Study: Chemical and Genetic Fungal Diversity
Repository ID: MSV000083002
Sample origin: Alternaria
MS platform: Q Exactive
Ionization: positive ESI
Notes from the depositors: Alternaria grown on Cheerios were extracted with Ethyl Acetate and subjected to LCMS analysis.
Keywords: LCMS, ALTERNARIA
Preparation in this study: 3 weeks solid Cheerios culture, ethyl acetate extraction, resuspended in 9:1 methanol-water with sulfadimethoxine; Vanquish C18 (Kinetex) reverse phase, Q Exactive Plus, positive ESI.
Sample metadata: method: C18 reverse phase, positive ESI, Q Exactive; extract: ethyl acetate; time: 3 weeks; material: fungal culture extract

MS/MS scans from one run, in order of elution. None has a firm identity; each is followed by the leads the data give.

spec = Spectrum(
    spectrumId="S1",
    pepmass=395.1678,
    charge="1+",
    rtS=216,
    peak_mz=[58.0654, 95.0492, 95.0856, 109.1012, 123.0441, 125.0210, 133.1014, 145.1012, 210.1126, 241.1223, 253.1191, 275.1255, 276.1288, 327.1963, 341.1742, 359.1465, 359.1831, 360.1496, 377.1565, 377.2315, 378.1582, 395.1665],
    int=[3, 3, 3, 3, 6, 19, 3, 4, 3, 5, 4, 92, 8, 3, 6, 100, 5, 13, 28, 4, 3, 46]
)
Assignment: Likely formula C18H28O8 ([M+Na]+, ion C18H28NaO8+).
Annotated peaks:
  395.1665: C18H28NaO8+ precursor
  377.1565: C18H26NaO7+ (H2O lost)
  275.1255: C14H20NaO4+
  241.1223: C16H17O2+
  125.0210: C4H6NaO3+
  123.0441: C7H7O2+

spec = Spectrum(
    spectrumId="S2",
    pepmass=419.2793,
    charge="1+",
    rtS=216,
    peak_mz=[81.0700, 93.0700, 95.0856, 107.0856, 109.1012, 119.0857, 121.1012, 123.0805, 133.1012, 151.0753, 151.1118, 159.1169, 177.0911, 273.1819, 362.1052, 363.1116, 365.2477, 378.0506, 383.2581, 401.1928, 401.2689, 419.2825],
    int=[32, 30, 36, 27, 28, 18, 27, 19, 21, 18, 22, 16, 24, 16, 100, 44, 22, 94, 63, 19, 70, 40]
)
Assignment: Composition C25H39O5+; not identified further.
Annotated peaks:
  419.2825: C25H39O5+ precursor
  401.2689: C25H37O4+ (H2O lost)
  383.2581: C25H35O3+ (2 H2O lost)
  365.2477: C25H33O2+ (3 H2O lost)
  177.0911: C11H13O2+
  159.1169: C12H15+
  151.1118: C10H15O+
  151.0753: C9H11O2+
  133.1012: C10H13+
  123.0805: C8H11O+
  121.1012: C9H13+
  119.0857: C9H11+
  109.1012: C8H13+
  107.0856: C8H11+
  95.0856: C7H11+
  93.0700: C7H9+
  81.0700: C6H9+

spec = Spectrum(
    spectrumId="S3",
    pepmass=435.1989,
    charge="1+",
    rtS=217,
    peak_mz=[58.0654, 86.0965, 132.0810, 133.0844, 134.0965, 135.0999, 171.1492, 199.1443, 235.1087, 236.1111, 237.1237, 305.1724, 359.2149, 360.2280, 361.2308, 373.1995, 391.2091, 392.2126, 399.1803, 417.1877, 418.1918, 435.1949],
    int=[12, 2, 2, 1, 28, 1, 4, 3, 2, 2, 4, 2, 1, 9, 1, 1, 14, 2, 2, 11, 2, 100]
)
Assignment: Precursor loses H2O to 417.1877, CO2 to 391.2091. By mass alone: 171.1492 C9H19N2O+, 134.0965 C9H12N+, 132.0810 C9H10N+, 86.0965 C5H12N+, 58.0654 C3H8N+. Ranked ion formulas (unconfirmed): C19H27N6O6+ (score 0.21, explains 76%). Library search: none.

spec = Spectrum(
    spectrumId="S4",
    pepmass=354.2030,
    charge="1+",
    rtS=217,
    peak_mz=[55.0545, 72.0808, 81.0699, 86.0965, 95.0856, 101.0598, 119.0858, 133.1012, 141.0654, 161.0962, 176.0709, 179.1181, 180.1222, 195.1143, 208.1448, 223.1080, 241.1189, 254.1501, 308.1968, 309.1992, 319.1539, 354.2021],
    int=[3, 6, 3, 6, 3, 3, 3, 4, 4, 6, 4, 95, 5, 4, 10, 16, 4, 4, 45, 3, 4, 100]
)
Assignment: Precursor loses CH2O2 to 308.1968, C6H10O4 to 208.1448. By mass alone: 86.0965 C5H12N+, 72.0808 C4H10N+. Ranked ion formulas (unconfirmed): C17H28N3O5+ (score 0.44, explains 85%). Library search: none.

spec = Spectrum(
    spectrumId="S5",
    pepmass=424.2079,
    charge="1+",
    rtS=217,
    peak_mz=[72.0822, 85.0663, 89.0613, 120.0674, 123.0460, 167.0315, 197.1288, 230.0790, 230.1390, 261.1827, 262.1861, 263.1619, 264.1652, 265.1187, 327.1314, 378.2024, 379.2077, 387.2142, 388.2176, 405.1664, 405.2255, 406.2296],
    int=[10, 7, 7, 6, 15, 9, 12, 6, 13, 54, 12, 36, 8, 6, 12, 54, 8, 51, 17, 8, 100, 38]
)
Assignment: Ion formula probably C20H30N3O7+.

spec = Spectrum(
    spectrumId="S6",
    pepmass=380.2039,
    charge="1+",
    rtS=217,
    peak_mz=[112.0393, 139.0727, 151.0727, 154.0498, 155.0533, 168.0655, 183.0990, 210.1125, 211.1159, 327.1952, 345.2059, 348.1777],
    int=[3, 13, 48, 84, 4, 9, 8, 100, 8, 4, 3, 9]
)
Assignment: By mass alone: 168.0655 C8H10NO3+, 154.0498 C7H8NO3+. No confident formula. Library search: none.

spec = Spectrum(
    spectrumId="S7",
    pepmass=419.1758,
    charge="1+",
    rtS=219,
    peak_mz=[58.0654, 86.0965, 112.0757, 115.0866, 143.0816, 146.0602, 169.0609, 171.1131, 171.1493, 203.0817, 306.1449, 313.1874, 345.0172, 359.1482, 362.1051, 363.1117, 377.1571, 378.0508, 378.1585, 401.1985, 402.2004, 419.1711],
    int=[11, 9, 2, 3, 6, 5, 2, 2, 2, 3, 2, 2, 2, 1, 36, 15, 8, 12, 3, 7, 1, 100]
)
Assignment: By mass alone: 143.0816 C6H11N2O2+, 115.0866 C5H11N2O+, 86.0965 C5H12N+, 58.0654 C3H8N+. Often a marker: 86.0965 (leucine or isoleucine immonium); isomers are possible. No confident formula. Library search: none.

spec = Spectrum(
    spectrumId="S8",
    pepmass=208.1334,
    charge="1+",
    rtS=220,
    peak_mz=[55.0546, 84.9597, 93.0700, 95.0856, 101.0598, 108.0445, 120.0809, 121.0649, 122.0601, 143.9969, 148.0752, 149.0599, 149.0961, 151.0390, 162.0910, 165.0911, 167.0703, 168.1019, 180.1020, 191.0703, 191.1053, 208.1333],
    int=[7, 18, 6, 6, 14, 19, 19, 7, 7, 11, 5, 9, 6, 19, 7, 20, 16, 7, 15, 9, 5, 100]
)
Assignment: Ion formula probably C12H18NO2+.
Annotated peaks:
  208.1333: C12H18NO2+ precursor
  180.1020: C10H14NO2+ (C2H4 lost)
  168.1019: C9H14NO2+ (C3H4 lost)
  165.0911: C10H13O2+ (C2H5N lost)
  162.0910: C10H12NO+ (C2H6O lost)
  149.0961: C10H13O+ (C2H5NO lost)
  149.0599: C9H9O2+ (C3H9N lost)
  148.0752: C9H10NO+ (C3H8O lost)
  122.0601: C7H8NO+ (C5H10O lost)
  121.0649: C8H9O+ (C4H9NO lost)
  120.0809: C8H10N+ (C4H8O2 lost)
  108.0445: C6H6NO+
  101.0598: C5H9O2+
  95.0856: C7H11+
  93.0700: C7H9+
  55.0546: C4H7+
